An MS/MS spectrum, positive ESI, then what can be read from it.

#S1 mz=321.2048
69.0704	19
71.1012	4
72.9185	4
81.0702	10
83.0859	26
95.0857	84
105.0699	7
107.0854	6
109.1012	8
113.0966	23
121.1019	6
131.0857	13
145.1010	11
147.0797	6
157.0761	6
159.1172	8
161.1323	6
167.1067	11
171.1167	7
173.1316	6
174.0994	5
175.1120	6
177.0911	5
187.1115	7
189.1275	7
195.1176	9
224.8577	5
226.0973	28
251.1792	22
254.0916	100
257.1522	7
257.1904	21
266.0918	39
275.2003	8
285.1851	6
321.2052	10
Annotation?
Ion formula probably C19H29O4+. Elutes at 8.9 min.
Peaks: 321.2052 C19H29O4+ precursor | 285.1851 C19H25O2+ loss of 2 H2O | 275.2003 C18H27O2+ loss of CH2O2 | 257.1904 C18H25O+ loss of CH2O2 + H2O | 257.1522 C17H21O2+ loss of C2H8O2 | 189.1275 C13H17O+ loss of C6H12O3 | 187.1115 C13H15O+ loss of C6H14O3 | 177.0911 C11H13O2+ loss of C8H16O2 | 175.1120 C12H15O+ loss of C7H14O3 | 173.1316 C13H17+ loss of C6H12O4 | 171.1167 C13H15+ loss of C6H14O4 | 167.1067 C10H15O2+ loss of C9H14O2 | 161.1323 C12H17+ loss of C7H12O4 | 159.1172 C12H15+ loss of C7H14O4 | 147.0797 C10H11O+ loss of C9H18O3 | 145.1010 C11H13+ loss of C8H16O4 | 131.0857 C10H11+ loss of C9H18O4 | 121.1019 C9H13+ | 113.0966 C7H13O+ | 109.1012 C8H13+ | 107.0854 C8H11+ | 105.0699 C8H9+ | 95.0857 C7H11+ | 83.0859 C6H11+ | 81.0702 C6H9+ | 69.0704 C5H9+

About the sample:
Listed for the study as a whole: Bacteria, Fungi
MS platform: Q Exactive Plus
Setting: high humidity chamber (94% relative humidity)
Material: building material coupon swab
Data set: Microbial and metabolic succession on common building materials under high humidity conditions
